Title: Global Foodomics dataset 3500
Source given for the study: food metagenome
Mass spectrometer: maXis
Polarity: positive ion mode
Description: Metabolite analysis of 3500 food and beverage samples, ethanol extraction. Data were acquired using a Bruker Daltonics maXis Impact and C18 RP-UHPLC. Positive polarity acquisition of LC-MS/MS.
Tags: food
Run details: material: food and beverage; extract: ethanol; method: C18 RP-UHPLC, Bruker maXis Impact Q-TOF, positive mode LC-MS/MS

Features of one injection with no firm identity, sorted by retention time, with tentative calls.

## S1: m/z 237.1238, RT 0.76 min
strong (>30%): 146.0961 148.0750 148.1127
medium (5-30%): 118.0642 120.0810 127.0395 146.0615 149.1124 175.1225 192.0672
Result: Ion formula C12H17N2O3+; adduct and structure open. This scan alone may not settle the call.
Assigned peaks: 120.0810 C8H10N+; 127.0395 C6H7O3+; 146.0961 C10H12N+ (loss of C2H5NO3); 148.1127 C10H14N+ (loss of C2H3NO3); 175.1225 C11H15N2+ (loss of CH2O3)

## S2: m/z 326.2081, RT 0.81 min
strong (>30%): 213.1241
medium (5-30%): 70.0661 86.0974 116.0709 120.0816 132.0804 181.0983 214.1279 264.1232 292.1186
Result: [M+H]+ of C16H27N3O4; a weak lead is Ile-Pro-Pro, CCC(C)C(N)C(=O)N1CCCC1C(=O)N1CCCC1C(=O)O or something close to it. Likely class: Polypeptides.
Assigned peaks: 70.0661 C4H8N+; 86.0974 C5H12N+; 116.0709 C5H10NO2+; 120.0816 C8H10N+; 132.0804 C9H10N+; 181.0983 C9H13N2O2+; 213.1241 C10H17N2O3+
Structure candidates for C16H27N3O4 [M+H]+, most likely first: Ile-Pro-Pro, CCC(C)C(N)C(=O)N1CCCC1C(=O)N1CCCC1C(=O)O (0.25); Leu-Pro-Pro, CC(C)CC(N)C(=O)N1CCCC1C(=O)N1CCCC1C(=O)O (0.19); something else (0.56)

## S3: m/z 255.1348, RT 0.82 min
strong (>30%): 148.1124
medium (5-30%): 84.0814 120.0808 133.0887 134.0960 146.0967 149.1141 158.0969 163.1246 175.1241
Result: Ion C12H19N2O4+, likely [M+H]+ of C12H18N2O4; structure open.
Assigned peaks: 84.0814 C5H10N+; 120.0808 C8H10N+; 134.0960 C9H12N+; 146.0967 C10H12N+; 148.1124 C10H14N+; 158.0969 C11H12N+ (loss of CH7NO4); 175.1241 C11H15N2+ (loss of CH4O4)
Structure candidates for C12H18N2O4 [M+H]+, most likely first: pyrraline, NC(CCCCn1c(C=O)ccc1CO)C(=O)O (0.30); something else (0.70)

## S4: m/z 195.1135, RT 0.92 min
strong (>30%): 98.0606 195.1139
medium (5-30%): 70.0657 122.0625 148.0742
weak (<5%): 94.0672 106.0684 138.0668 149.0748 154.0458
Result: Ion formula probably C10H15N2O2+. This scan alone may not settle the call.
Assigned peaks: 70.0657 C4H8N+; 98.0606 C5H8NO+ (loss of C5H7NO); 195.1139 precursor

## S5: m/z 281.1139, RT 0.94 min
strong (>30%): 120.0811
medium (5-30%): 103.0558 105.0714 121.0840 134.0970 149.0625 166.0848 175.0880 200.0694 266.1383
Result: Ion C13H17N2O5+, likely [M+H]+ of C13H16N2O5; structure open. Likely class: Carboxylic acids and derivatives. This scan alone may not settle the call.
Assigned peaks: 120.0811 C8H10N+; 134.0970 C9H12N+; 175.0880 C10H11N2O+
Structure candidates for C13H16N2O5 [M+H]+, most likely first: Asp-Phe, NC(CC(=O)O)C(=O)NC(Cc1ccccc1)C(=O)O (0.30); H-phe-asp-oh, NC(Cc1ccccc1)C(=O)NC(CC(=O)O)C(=O)O (0.11); beta-aspartyl-phenylalanine, NC(CC(=O)NC(Cc1ccccc1)C(=O)O)C(=O)O (0.05); something else (0.54)

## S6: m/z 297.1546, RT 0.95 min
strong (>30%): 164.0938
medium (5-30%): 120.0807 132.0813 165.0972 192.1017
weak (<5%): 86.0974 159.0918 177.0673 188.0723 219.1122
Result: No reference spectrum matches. Formula: undetermined. Low-mass fragments fit 164.0938 C7H10N5+, 132.0813 C9H10N+, 120.0807 C8H10N+.

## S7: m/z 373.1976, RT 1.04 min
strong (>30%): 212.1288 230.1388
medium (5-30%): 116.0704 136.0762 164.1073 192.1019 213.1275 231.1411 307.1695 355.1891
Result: Ion C17H29N2O7+, likely [M+H]+ of C17H28N2O7; structure open. Likely class: Carboxylic acids and derivatives.
Assigned peaks: 116.0704 C5H10NO2+; 136.0762 C8H10NO+; 164.1073 C10H14NO+; 192.1019 C11H14NO2+; 212.1288 C11H18NO3+; 213.1275 C15H17O+; 230.1388 C11H20NO4+

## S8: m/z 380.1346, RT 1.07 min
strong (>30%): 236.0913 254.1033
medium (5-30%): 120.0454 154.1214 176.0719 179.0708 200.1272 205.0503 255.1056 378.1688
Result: Ion formula probably C18H22NO8+.
Assigned peaks: 120.0454 C7H6NO+; 176.0719 C10H10NO2+; 179.0708 C10H11O3+; 205.0503 C11H9O4+; 254.1033 C12H16NO5+
